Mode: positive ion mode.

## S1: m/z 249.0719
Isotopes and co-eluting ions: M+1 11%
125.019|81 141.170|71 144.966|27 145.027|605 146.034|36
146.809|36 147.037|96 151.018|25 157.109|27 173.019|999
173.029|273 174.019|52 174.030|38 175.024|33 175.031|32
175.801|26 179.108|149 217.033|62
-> No confident formula. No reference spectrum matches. RT = 1.4 min CE 20.

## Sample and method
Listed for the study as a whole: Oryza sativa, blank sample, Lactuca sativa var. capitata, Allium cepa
Instrument: Waters Xevo G2 Q-Tof
Sample metadata: organism: Fragaria x ananassa; tissue: calyx
Title: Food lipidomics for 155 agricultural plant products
